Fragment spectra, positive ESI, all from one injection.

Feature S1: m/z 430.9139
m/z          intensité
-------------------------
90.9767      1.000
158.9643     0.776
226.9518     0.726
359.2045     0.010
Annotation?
Likely salt cluster ion: C6H6O12Na7+. Eluted at 0.8 min.

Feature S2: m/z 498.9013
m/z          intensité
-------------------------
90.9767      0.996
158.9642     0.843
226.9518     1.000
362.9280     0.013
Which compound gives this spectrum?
Likely salt cluster ion: C7H3O10F6Na6+. Eluted at 0.8 min.

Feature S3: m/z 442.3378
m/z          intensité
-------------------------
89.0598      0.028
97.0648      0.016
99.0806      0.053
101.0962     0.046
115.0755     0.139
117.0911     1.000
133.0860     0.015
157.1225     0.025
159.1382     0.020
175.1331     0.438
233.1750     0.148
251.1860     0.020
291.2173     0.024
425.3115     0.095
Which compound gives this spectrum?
Likely PPG (7), CC(O)COC(C)COC(C)COC(C)COC(C)COC(C)COC(C)CO or a close isomer (C21H44O8, [M+NH4]+). Class: Organooxygen compounds. Eluted at 0.8 min.
Ranked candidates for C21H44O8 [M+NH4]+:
  PPG (7), CC(O)COC(C)COC(C)COC(C)COC(C)COC(C)COC(C)CO (0.38)
  CC(O)COCC(C)OCC(C)OCC(C)OCC(C)OCC(C)OCC(C)O (0.04)
  something else (0.58)
Assigned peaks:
  99.0806 = C6H11O+
  101.0962 = C6H13O+
  115.0755 = C6H11O2+
  117.0911 = C6H13O2+
  175.1331 = C9H19O3+
  233.1750 = C12H25O4+
  425.3115 = C21H45O8+ loss of NH3

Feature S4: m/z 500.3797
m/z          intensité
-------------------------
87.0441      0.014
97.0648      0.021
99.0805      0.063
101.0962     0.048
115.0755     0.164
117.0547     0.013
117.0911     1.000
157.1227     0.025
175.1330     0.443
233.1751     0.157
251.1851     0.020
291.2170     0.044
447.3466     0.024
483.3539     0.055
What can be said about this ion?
Likely PPG (8), CC(O)COC(C)COC(C)COC(C)COC(C)COC(C)COC(C)COC(C)CO (C24H50O9, [M+NH4]+). Class: Organooxygen compounds. Eluted at 0.9 min.
Ranked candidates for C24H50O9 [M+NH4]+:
  PPG (8), CC(O)COC(C)COC(C)COC(C)COC(C)COC(C)COC(C)COC(C)CO (0.77)
  OCCCOCCCOCCCOCCCOCCCOCCCOCCCOCCCO (0.05)
  CC(O)COC(C)COC(C)COC(C)COCC(C)OCC(C)OCC(C)OCC(C)O (0.04)
  something else (0.14)
Assigned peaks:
  99.0805 = C6H11O+
  101.0962 = C6H13O+
  115.0755 = C6H11O2+
  117.0911 = C6H13O2+
  175.1330 = C9H19O3+
  233.1751 = C12H25O4+
  483.3539 = C24H51O9+ loss of NH3

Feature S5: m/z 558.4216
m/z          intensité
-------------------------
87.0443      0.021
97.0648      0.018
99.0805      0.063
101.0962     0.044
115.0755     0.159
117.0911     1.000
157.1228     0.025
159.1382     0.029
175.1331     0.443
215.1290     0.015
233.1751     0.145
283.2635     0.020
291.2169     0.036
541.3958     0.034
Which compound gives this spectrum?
[M+NH4]+ of C27H56O10; best candidate, uncertain: PPG (9), CC(O)COC(C)COC(C)COC(C)COC(C)COC(C)COC(C)COC(C)COC(C)CO. Class: Organooxygen compounds. Eluted at 0.9 min.
Ranked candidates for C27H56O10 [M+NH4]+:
  PPG (9), CC(O)COC(C)COC(C)COC(C)COC(C)COC(C)COC(C)COC(C)COC(C)CO (0.67)
  something else (0.33)
Assigned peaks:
  99.0805 = C6H11O+
  101.0962 = C6H13O+
  115.0755 = C6H11O2+
  117.0911 = C6H13O2+
  175.1331 = C9H19O3+
  233.1751 = C12H25O4+

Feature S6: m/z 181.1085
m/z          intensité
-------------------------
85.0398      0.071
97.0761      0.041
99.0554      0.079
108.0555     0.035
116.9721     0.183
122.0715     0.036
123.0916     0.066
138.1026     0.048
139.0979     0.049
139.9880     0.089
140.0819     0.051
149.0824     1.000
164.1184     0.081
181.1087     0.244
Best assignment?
C8H13N4O+; most likely C8H12N4O as [M+H]+. No structure assigned. Eluted at 1.0 min.
Assigned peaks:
  85.0398 = C3H5N2O+ loss of C5H8N2
  97.0761 = C5H9N2+ loss of C3H4N2O
  99.0554 = C4H7N2O+ loss of C4H6N2
  123.0916 = C7H11N2+ loss of CH2N2O
  138.1026 = C7H12N3+ loss of HNCO
  139.0979 = C6H11N4+ loss of C2H2O
  140.0819 = C6H10N3O+ loss of C2H3N
  149.0824 = C7H9N4+ loss of CH4O
  181.1087 = C8H13N4O+ (precursor)

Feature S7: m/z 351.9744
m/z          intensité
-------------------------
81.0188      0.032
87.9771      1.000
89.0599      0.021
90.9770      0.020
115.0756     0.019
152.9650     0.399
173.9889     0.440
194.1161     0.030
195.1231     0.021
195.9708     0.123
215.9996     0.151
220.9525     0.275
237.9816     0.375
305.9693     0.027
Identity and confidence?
Reads as inorganic or metal-containing ion. Eluted at 1.0 min.

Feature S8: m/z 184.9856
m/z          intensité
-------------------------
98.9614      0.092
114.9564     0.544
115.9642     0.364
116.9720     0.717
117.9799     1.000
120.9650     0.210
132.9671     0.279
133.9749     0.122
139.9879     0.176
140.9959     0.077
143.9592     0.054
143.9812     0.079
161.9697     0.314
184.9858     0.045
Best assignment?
Reads as inorganic or metal-containing ion. Eluted at 1.1 min.

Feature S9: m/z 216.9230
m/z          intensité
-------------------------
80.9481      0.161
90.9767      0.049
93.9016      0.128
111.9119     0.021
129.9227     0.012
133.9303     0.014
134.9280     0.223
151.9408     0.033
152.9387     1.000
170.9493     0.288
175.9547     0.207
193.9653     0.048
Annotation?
Reads as inorganic or metal-containing ion. Eluted at 1.1 min.

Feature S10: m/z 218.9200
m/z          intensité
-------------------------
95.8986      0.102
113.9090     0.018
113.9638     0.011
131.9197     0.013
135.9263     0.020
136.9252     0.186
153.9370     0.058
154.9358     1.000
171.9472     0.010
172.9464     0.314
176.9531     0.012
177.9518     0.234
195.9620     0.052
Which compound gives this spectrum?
Reads as inorganic or metal-containing ion. Eluted at 1.1 min.

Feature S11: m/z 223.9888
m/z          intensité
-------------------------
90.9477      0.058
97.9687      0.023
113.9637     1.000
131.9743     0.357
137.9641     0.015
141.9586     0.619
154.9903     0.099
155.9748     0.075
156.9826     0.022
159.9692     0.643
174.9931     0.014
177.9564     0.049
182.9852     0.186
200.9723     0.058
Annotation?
Reads as inorganic or metal-containing ion. Eluted at 1.1 min.

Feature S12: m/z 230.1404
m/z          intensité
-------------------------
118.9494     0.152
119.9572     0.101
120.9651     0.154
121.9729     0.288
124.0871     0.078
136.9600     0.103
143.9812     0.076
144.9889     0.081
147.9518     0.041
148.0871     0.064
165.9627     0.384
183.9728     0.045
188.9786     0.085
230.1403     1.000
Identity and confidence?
Ion formula probably C12H16N5+. The call may need more than this one scan. Some main peaks are unassigned, so the spectrum may be mixed. Eluted at 1.2 min.

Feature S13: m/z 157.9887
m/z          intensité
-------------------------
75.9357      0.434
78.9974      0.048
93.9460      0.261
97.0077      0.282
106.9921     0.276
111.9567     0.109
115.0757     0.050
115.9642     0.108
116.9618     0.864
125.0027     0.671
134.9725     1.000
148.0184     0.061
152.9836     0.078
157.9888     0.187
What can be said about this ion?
Reads as inorganic or metal-containing ion. Eluted at 1.2 min.

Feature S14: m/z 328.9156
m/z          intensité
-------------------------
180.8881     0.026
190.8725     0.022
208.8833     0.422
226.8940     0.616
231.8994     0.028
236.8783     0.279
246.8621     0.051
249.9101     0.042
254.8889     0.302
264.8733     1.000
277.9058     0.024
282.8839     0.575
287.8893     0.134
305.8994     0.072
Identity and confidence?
Reads as inorganic or metal-containing ion. Eluted at 1.2 min.

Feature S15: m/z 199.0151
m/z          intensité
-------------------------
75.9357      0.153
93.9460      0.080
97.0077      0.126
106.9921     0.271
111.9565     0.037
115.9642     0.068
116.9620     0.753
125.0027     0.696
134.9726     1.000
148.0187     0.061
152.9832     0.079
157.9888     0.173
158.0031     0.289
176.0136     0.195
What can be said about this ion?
Reads as inorganic or metal-containing ion. Eluted at 1.2 min.

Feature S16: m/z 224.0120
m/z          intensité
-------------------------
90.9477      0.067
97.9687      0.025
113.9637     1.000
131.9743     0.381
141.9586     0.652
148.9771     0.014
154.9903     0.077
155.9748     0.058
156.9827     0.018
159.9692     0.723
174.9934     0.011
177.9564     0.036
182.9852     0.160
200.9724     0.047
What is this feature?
Reads as inorganic or metal-containing ion. Eluted at 1.2 min.

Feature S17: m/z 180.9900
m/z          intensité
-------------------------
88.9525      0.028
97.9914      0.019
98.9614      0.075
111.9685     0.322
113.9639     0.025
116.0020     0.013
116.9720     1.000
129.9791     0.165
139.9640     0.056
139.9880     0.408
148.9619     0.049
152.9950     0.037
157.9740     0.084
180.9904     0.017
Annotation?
Reads as inorganic or metal-containing ion. Eluted at 1.2 min.

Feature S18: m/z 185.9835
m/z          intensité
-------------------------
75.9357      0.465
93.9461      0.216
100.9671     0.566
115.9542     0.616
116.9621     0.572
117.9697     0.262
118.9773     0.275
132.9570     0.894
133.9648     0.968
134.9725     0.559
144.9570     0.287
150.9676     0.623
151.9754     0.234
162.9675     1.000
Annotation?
Reads as inorganic or metal-containing ion. Eluted at 1.2 min.

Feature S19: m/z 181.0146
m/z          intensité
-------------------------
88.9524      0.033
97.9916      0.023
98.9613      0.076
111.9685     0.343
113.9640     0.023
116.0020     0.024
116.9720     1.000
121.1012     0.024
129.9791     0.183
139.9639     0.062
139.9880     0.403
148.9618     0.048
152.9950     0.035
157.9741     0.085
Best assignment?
Reads as inorganic or metal-containing ion. Eluted at 1.2 min.

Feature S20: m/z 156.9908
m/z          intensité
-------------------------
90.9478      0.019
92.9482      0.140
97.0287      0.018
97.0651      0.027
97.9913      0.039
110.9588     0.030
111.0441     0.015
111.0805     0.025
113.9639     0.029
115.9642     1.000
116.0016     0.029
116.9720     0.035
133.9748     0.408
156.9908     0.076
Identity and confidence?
Reads as inorganic or metal-containing ion. Eluted at 1.3 min.

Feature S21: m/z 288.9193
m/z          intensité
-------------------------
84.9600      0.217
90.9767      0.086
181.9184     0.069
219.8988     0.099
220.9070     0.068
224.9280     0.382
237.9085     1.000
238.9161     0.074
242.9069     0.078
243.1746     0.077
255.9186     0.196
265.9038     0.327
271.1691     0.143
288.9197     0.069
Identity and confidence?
Reads as inorganic or metal-containing ion. Eluted at 1.4 min.

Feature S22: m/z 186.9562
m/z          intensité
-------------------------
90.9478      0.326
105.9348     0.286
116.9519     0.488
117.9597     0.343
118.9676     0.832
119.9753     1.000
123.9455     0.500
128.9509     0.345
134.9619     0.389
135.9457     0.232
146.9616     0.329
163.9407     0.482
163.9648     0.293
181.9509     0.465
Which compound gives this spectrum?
Reads as inorganic or metal-containing ion. Eluted at 1.4 min.

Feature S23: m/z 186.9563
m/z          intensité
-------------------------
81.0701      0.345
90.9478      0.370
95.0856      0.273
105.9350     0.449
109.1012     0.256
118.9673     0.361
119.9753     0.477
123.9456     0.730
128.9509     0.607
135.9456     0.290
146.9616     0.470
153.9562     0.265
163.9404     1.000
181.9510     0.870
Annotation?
Reads as inorganic or metal-containing ion. Eluted at 1.8 min.

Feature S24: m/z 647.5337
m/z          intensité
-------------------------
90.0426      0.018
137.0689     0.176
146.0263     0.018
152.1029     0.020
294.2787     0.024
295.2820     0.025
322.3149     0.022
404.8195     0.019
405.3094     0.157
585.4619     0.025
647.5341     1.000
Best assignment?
Tentatively 5-amino-2-(9-tridecanoyloxynonadecanoylamino)pentanoic acid, CCCCCCCCCCCCC(=O)OC(CCCCCCCCCC)CCCCCCCC(=O)NC(CCCN)C(=O)O or a related isomer (C37H72N2O5, [M+Na]+). Class: Carboxylic acids and derivatives. Another ion of the same compound would help confirm this. Eluted at 10.6 min.
Assigned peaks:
  137.0689 = C5H10N2NaO+
  294.2787 = C19H36NO+
  405.3094 = C22H42N2NaO3+
  647.5341 = C37H72N2NaO5+ (precursor)

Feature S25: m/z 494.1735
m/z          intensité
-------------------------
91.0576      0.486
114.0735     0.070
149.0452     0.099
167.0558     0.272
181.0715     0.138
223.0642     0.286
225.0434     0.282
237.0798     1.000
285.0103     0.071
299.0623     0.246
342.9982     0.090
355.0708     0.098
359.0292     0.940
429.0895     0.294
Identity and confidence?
Reads as siloxane background ion. Eluted at 10.9 min.

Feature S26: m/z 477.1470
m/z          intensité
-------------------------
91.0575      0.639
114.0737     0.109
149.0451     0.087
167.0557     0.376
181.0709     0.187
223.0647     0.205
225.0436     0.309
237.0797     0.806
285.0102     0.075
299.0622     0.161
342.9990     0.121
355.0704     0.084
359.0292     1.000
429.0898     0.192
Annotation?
Reads as siloxane background ion. Eluted at 10.9 min.

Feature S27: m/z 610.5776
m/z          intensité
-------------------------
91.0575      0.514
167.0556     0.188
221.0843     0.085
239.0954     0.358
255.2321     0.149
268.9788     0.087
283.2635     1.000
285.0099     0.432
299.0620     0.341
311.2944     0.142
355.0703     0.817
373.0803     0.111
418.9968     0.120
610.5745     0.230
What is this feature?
C38H76NO4+; most likely C38H72O4 as [M+NH4]+. No structure assigned. Eluted at 11.0 min.

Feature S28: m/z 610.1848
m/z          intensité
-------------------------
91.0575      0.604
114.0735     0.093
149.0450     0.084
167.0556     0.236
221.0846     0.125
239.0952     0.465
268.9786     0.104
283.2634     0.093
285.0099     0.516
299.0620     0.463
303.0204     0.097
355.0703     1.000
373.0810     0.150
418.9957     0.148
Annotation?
Reads as siloxane background ion. Eluted at 11.1 min.

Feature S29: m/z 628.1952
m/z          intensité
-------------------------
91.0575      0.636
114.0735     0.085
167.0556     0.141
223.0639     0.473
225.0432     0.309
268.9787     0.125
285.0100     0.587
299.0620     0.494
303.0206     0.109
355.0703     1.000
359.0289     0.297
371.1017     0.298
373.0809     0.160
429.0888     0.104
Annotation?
Reads as siloxane background ion. Eluted at 11.1 min.

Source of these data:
MS platform: Q Exactive
Study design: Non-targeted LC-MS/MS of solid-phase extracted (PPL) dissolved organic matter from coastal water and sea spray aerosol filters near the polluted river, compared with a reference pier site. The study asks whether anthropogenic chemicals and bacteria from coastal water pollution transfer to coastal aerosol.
Run details: run type: blank
Data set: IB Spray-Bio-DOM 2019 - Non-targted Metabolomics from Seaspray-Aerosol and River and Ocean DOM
